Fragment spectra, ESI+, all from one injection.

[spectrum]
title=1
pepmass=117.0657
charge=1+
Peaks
56.0496   1569 "C3H6N+"
58.0653   792 "C3H8N+"
59.0606   2689 "C2H7N2+"
60.0445   1496 "C2H6NO+"
70.0651   414
71.0684   2006
72.0443   3168 "C3H6NO+"
72.0807   795
75.0552   10000 "C2H7N2O+"
76.0755   555
78.0104   675
81.0447   3898 "C4H5N2+"
82.0525   3606
85.0395   1352 "C3H5N2O+"
100.0392   1364 "C4H6NO2+"
100.0756   1689
117.0659   1468 "C4H9N2O2+ precursor"
Interpretation: Ion C4H9N2O2+, likely [M+H]+ of C4H8N2O2; structure open. This scan alone may not settle the call. (p = 0.86). Observed at 314 s.
Chance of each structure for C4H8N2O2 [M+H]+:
- CC(=O)NNC(C)=O (0.12)
- N-Acetylglycinamide, CC(=O)NCC(N)=O (0.03)
- other (0.85)

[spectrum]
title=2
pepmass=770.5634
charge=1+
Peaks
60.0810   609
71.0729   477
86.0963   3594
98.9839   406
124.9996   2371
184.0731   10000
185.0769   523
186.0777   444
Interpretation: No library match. Formula: undetermined. By mass alone: 86.0963 C5H12N+, 60.0810 C3H10N+. Observed at 220 s.

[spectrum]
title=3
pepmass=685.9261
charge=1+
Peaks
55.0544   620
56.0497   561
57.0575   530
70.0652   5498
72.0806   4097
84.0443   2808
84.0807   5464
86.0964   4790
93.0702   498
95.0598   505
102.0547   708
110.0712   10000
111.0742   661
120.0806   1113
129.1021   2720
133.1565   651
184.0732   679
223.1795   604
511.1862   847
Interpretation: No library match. Formula: undetermined. By mass alone: 129.1021 C6H13N2O+, 120.0806 C8H10N+, 110.0712 C5H8N3+, 102.0547 C4H8NO2+, 95.0598 C5H7N2+, 86.0964 C5H12N+, 84.0807 C5H10N+, 84.0443 C4H6NO+, 72.0806 C4H10N+, 70.0652 C4H8N+, 56.0497 C3H6N+, 55.0544 C4H7+. Observed at 163 s.

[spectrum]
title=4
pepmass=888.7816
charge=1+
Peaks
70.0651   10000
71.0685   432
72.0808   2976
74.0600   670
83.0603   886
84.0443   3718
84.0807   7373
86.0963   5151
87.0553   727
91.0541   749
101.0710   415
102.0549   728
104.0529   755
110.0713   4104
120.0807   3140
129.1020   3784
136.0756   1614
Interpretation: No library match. Formula: undetermined. By mass alone: 136.0756 C8H10NO+, 129.1020 C6H13N2O+, 120.0807 C8H10N+, 110.0713 C5H8N3+, 102.0549 C4H8NO2+, 91.0541 C7H7+, 87.0553 C3H7N2O+, 86.0963 C5H12N+, 84.0807 C5H10N+, 84.0443 C4H6NO+, 83.0603 C4H7N2+, 74.0600 C3H8NO+, 72.0808 C4H10N+, 70.0651 C4H8N+. Observed at 161 s.

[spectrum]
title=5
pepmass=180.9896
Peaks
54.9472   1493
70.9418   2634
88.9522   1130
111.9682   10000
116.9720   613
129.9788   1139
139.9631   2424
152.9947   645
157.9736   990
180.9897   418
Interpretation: Reads as inorganic or metal-containing ion. (p = 0.80). Observed at 151 s.

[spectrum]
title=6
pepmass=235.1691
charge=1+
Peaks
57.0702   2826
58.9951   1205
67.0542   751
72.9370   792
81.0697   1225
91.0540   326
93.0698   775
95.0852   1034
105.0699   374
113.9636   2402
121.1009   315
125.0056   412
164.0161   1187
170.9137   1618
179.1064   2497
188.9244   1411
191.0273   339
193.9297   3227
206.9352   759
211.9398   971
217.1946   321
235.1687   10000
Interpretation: Ion C15H23O2+, likely [M+H]+ of C15H22O2; structure open. Observed at 450 s.

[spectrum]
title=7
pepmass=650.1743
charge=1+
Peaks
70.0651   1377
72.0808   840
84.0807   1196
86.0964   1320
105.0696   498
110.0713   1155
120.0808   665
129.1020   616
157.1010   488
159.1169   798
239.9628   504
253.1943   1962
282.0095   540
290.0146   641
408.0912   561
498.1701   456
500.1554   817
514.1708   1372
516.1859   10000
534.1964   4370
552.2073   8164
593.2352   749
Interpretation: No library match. Formula: undetermined. By mass alone: 159.1169 C12H15+, 129.1020 C6H13N2O+, 120.0808 C8H10N+, 110.0713 C5H8N3+, 86.0964 C5H12N+, 84.0807 C5H10N+, 72.0808 C4H10N+, 70.0651 C4H8N+. Observed at 159 s.

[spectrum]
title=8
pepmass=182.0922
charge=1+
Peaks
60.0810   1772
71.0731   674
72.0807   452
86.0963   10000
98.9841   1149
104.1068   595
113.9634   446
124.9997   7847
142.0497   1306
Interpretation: Tentative composition C8H12N3O2+. This ion alone may not settle the call. Observed at 212 s.

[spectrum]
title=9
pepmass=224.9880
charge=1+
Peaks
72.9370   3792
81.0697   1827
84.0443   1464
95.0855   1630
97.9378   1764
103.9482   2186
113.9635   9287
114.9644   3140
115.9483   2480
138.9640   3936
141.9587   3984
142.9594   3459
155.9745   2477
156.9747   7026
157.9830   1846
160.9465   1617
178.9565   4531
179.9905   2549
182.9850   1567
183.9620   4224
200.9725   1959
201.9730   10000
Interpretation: Reads as inorganic or metal-containing ion. (p = 0.65). Observed at 169 s.

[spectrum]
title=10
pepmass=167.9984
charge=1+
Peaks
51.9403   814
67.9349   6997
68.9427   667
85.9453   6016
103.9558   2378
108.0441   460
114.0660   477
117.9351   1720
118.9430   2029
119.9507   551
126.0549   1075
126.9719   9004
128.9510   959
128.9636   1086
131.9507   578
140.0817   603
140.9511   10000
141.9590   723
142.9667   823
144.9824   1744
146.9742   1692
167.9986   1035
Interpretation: Reads as inorganic or metal-containing ion. (p = 0.80). Observed at 168 s.

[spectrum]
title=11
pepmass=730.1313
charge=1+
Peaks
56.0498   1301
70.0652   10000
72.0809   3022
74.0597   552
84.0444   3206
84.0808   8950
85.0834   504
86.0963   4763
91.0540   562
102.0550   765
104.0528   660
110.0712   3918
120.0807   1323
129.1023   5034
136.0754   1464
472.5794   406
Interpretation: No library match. Formula: undetermined. By mass alone: 136.0754 C8H10NO+, 129.1023 C6H13N2O+, 120.0807 C8H10N+, 110.0712 C5H8N3+, 102.0550 C4H8NO2+, 91.0540 C7H7+, 86.0963 C5H12N+, 84.0808 C5H10N+, 84.0444 C4H6NO+, 74.0597 C3H8NO+, 72.0809 C4H10N+, 70.0652 C4H8N+, 56.0498 C3H6N+. Observed at 367 s.

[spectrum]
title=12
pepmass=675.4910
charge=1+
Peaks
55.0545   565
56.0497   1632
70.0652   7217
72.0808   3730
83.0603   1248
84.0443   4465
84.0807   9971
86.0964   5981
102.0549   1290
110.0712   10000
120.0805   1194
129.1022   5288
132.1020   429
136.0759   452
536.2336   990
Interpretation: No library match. Formula: undetermined. By mass alone: 129.1022 C6H13N2O+, 120.0805 C8H10N+, 110.0712 C5H8N3+, 102.0549 C4H8NO2+, 86.0964 C5H12N+, 84.0807 C5H10N+, 84.0443 C4H6NO+, 83.0603 C4H7N2+, 72.0808 C4H10N+, 70.0652 C4H8N+, 56.0497 C3H6N+, 55.0545 C4H7+. Observed at 369 s.

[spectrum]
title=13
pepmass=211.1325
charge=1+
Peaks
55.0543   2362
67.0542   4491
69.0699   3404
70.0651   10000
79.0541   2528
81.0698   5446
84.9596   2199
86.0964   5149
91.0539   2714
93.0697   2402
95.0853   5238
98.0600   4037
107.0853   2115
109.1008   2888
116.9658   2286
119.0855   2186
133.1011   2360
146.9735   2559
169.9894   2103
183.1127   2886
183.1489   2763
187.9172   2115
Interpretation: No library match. Formula: undetermined. By mass alone: 133.1011 C10H13+, 119.0855 C9H11+, 109.1008 C8H13+, 107.0853 C8H11+, 95.0853 C7H11+, 93.0697 C7H9+, 91.0539 C7H7+, 86.0964 C5H12N+, 81.0698 C6H9+, 79.0541 C6H7+, 69.0699 C5H9+, 67.0542 C5H7+, 55.0543 C4H7+. Observed at 450 s.

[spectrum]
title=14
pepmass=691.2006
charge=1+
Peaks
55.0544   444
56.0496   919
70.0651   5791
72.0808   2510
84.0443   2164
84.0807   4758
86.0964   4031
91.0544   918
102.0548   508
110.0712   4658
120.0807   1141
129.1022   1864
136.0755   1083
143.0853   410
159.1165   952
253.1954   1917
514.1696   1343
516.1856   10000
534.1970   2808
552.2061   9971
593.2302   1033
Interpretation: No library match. Formula: undetermined. By mass alone: 159.1165 C12H15+, 136.0755 C8H10NO+, 129.1022 C6H13N2O+, 120.0807 C8H10N+, 110.0712 C5H8N3+, 102.0548 C4H8NO2+, 91.0544 C7H7+, 86.0964 C5H12N+, 84.0807 C5H10N+, 84.0443 C4H6NO+, 72.0808 C4H10N+, 70.0651 C4H8N+, 56.0496 C3H6N+. Observed at 159 s.

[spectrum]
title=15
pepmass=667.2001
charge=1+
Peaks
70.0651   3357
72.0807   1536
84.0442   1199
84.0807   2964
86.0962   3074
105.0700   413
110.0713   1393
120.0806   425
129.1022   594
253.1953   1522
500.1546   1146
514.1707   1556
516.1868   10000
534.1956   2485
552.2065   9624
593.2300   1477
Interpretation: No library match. Formula: undetermined. By mass alone: 129.1022 C6H13N2O+, 110.0713 C5H8N3+, 86.0962 C5H12N+, 84.0807 C5H10N+, 84.0442 C4H6NO+, 72.0807 C4H10N+, 70.0651 C4H8N+. Observed at 161 s.

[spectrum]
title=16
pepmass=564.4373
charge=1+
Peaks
60.0810   1153 "C3H10N+"
62.0602   616 "C2H8NO+"
69.0700   487 "C5H9+"
71.0730   414
81.0699   428 "C6H9+"
86.0963   3123 "C5H12N+"
98.9841   593 "H4O4P+"
104.1069   10000 "C5H14NO+"
124.9997   1810 "C2H6O4P+"
184.0734   1840 "C5H15NO4P+"
423.3831   1576 "C27H51O3+"
564.4392   2358 "C30H63NO6P+ precursor"
Interpretation: Ion C30H63NO6P+, likely [M+H]+ of C30H62NO6P; structure open. Likely class: Glycerophospholipids. (p = 0.91). Observed at 186 s.

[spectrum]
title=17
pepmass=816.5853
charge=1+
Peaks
60.0810   601 "C3H10N+"
69.0699   929 "C5H9+"
71.0730   682
83.0854   554 "C6H11+"
86.0963   4617 "C5H12N+"
97.1011   413 "C7H13+"
98.9840   409
124.9997   2195
146.9815   1012 "C2H5NaO4P+"
184.0731   10000
185.0769   952
757.5135   641 "C43H75NaO7P+"
Interpretation: Tentative composition C46H84NNaO7P+. Likely class: Glycerophospholipids. (p = 0.57). Observed at 244 s.

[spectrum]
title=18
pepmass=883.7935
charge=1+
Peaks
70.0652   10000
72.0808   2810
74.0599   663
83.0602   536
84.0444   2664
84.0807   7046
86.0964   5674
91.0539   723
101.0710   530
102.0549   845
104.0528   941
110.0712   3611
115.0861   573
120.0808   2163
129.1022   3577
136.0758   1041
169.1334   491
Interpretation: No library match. Formula: undetermined. By mass alone: 136.0758 C8H10NO+, 129.1022 C6H13N2O+, 120.0808 C8H10N+, 115.0861 C5H11N2O+, 110.0712 C5H8N3+, 102.0549 C4H8NO2+, 101.0710 C4H9N2O+, 91.0539 C7H7+, 86.0964 C5H12N+, 84.0807 C5H10N+, 84.0444 C4H6NO+, 83.0602 C4H7N2+, 74.0599 C3H8NO+, 72.0808 C4H10N+, 70.0652 C4H8N+. Observed at 157 s.

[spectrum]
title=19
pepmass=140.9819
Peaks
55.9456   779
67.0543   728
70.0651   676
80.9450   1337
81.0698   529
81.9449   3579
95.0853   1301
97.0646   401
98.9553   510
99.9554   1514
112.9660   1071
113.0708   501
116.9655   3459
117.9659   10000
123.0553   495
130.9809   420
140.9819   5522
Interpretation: Reads as inorganic or metal-containing ion. (p = 0.80). Observed at 442 s.

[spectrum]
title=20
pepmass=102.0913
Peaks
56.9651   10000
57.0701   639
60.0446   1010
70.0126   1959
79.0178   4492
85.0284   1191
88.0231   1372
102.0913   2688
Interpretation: Tentative composition C5H12NO+. This scan alone may not settle the call. Much of the strong signal is not assigned to this ion. Observed at 396 s.

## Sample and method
MS platform: Q Exactive
Method: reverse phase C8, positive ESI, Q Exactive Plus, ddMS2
Run type: blank
Project: Mice GIMap Large-Intestine Positive
Repository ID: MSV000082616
